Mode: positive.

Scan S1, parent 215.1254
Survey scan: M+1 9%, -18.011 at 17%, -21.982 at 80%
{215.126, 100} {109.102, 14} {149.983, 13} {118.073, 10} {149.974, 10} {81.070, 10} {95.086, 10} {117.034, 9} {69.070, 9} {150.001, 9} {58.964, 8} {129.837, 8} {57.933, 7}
Ion formula probably C9H20NaO4+. Another ion of the same compound would help confirm this. RT 7.8 min. Energy setting: 35.

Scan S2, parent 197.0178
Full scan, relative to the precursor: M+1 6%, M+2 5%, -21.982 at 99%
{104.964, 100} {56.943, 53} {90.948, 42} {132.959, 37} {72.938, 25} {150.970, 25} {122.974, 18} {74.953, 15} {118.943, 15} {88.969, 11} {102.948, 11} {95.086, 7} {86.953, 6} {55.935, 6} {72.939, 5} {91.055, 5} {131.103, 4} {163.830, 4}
Ion formula C6H10N2NaS2+; adduct and structure open. Another ion of the same compound would help confirm this. Much of the strong signal is not assigned to this ion. RT 7.9 min. Energy setting: 35.

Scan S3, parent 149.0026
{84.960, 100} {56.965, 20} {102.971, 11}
Reads as inorganic or metal-containing ion. (p = 0.80) The spectrum may be mixed. RT 8.0 min. Energy setting: 35.

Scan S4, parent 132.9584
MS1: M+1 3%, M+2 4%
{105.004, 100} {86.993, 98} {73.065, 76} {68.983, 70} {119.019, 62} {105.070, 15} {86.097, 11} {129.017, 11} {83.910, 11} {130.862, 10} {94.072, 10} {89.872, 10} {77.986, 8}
No formula scored well. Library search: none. RT 8.0 min. Energy setting: 35.

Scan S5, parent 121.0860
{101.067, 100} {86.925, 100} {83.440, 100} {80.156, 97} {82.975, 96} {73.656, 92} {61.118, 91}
Ion formula probably C5H13O3+. Much of the strong signal is not assigned to this ion. The spectrum may be mixed. RT 7.8 min. Energy setting: 35.

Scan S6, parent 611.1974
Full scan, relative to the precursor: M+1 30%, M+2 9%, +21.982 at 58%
{303.087, 100}(C16H15O6+) {177.055, 21}(C10H9O3+) {85.029, 20}(C4H5O2+) {71.049, 17}(C4H7O+) {153.019, 14}(C7H5O4+) {195.030, 10}(C9H7O5+) {604.604, 8} {102.955, 8} {519.396, 7} {157.137, 7} {110.057, 7} {322.387, 7} {237.739, 7} {51.039, 6}
Likely Hesperidin, COc1ccc(C2CC(=O)c3c(O)cc(OC4OC(COC5OC(C)C(O)C(O)C5O)C(O)C(O)C4O)cc3O2)cc1O or a close isomer (C28H34O15, [M+H]+). Likely class: Flavonoids. (p = 0.87). RT 8.0 min. Energy setting: 35.
Possible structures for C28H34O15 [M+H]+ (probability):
  Hesperidin, COc1ccc(C2CC(=O)c3c(O)cc(OC4OC(COC5OC(C)C(O)C(O)C5O)C(O)C(O)C4O)cc3O2)cc1O, p=49%
  Neohesperidin, COc1ccc(C2CC(=O)c3c(O)cc(OC4OC(CO)C(O)C(O)C4OC4OC(C)C(O)C(O)C4O)cc3O2)cc1O, p=6%
  not listed, p=45%

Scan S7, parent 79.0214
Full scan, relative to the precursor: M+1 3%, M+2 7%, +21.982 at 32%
{63.998, 100} {79.022, 72}(C2H7OS+ (precursor)) {61.011, 21}(C2H5S+ loss of H2O) {62.019, 6} {57.407, 4} {56.771, 4} {60.461, 4} {61.008, 4} {58.459, 4} {52.274, 4} {64.519, 4} {51.737, 4} {62.265, 4} {64.422, 4}
[M+H]+ of C2H6OS, probably Dimethyl sulfoxide, C[S+](C)[O-]. (p = 0.89). RT 7.9 min. Energy setting: 35.
Possible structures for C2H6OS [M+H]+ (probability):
  Dimethyl sulfoxide, C[S+](C)[O-], p=89%
  not listed, p=11%

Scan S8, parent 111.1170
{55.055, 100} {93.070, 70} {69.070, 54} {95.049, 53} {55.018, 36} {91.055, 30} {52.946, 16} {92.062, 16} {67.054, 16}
Ion formula C8H15+; adduct and structure open. The spectrum may be mixed. RT 7.8 min. Energy setting: 35.

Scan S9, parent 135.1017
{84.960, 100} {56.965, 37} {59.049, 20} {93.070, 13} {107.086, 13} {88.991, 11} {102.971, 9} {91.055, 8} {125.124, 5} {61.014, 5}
Ion formula probably C6H15O3+. Much of the strong signal is not assigned to this ion. The spectrum may be mixed. RT 7.8 min. Energy setting: 35.

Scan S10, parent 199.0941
{69.070, 100}(C5H9+ loss of C3H7NaO4) {111.117, 28} {55.055, 18}(C4H7+ loss of C4H9NaO4) {74.097, 9} {199.095, 8}(C8H16NaO4+ (precursor)) {104.949, 8} {83.086, 6}(C6H11+ loss of C2H5NaO4) {106.964, 6} {152.970, 3}
C8H16NaO4+; most likely C8H16O4 as [M+Na]+. No structure assigned. Another ion of the same compound would help confirm this. (p = 0.79) The spectrum may be mixed. RT 7.9 min. Energy setting: 35.

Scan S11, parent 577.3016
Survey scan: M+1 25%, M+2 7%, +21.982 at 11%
{86.097, 100}(C5H12N+) {159.113, 100}(C7H15N2O2+) {428.252, 81}(C19H34N5O6+ loss of C5H11NO2S) {410.240, 53} {577.305, 52}(C24H45N6O8S+ (precursor)) {72.081, 45}(C4H10N+) {566.579, 41} {187.108, 41}(C8H15N2O3+) {382.246, 41} {167.204, 38} {349.093, 37}(C10H17N6O6S+) {70.983, 37} {72.910, 36}
C24H45N6O8S+; most likely C24H44N6O8S as [M+H]+. No structure assigned. Likely class: Carboxylic acids and derivatives. This scan alone may not settle the call. (p = 0.92). RT 7.8 min. Energy setting: 35.

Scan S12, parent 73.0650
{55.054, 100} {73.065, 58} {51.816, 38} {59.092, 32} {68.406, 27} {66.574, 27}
Ion formula C4H9O+; adduct and structure open. This scan alone may not settle the call. RT 7.9 min. Energy setting: 35.

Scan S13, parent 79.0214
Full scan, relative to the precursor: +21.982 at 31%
{63.998, 100} {79.022, 73}(C2H7OS+ (precursor)) {61.011, 16}(C2H5S+ loss of H2O) {75.565, 4} {65.858, 4} {73.484, 3}
Best structure, with high confidence: Dimethyl sulfoxide, C[S+](C)[O-] (C2H6OS, [M+H]+). (p = 0.90). RT 7.8 min. Energy setting: 35.
Possible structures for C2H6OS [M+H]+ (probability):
  Dimethyl sulfoxide, C[S+](C)[O-], p=90%
  not listed, p=10%

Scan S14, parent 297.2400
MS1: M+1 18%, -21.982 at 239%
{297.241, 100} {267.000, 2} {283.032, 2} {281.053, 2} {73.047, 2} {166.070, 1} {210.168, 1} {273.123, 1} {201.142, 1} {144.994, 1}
Ion formula C16H34NaO3+; adduct and structure open. Another ion of the same compound would help confirm this. RT 7.9 min. Energy setting: 35.

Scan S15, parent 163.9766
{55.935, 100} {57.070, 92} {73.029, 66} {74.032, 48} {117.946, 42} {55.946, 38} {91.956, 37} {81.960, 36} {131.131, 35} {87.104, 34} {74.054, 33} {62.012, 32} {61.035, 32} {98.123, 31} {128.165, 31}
Reads as iron adduct ion (FeC3H8O4+). This scan alone may not settle the call. (p = 0.83). RT 7.8 min. Energy setting: 35.

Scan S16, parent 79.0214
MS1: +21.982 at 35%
{63.998, 100} {79.022, 77}(C2H7OS+ (precursor)) {61.011, 17}(C2H5S+ loss of H2O) {62.019, 7} {56.325, 4} {54.483, 3} {57.309, 3}
Best structure, with high confidence: Dimethyl sulfoxide, C[S+](C)[O-] (C2H6OS, [M+H]+). (p = 0.90). RT 7.9 min. Energy setting: 35.
Possible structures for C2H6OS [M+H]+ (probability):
  Dimethyl sulfoxide, C[S+](C)[O-], p=90%
  not listed, p=10%

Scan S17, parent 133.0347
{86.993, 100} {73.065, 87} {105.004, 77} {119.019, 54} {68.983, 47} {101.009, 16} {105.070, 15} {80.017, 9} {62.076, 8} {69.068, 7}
Reads as magnesium adduct ion (MgC3H9O4+). (p = 0.97) The spectrum may be mixed. RT 7.8 min. Energy setting: 35.

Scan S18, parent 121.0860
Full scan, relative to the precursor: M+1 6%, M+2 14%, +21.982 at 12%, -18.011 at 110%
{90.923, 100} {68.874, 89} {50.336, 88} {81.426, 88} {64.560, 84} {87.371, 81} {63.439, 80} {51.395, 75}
Ion formula probably C5H13O3+. This scan alone may not settle the call. Much of the strong signal is not assigned to this ion. RT 7.9 min. Energy setting: 35.

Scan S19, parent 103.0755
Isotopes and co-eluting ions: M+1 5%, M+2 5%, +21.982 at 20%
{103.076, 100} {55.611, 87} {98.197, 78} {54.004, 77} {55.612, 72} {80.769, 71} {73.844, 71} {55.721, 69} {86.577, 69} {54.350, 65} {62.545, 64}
Ion formula C5H11O2+; adduct and structure open. This scan alone may not settle the call. Much of the strong signal is not assigned to this ion. RT 7.9 min. Energy setting: 35.

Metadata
Organism or sample type: Vibrio cholerae
Acquired on: Thermo Fusion Orbitrap
Method: rp pos
Strain: N16961 background
Material: bacterial cells
Sample: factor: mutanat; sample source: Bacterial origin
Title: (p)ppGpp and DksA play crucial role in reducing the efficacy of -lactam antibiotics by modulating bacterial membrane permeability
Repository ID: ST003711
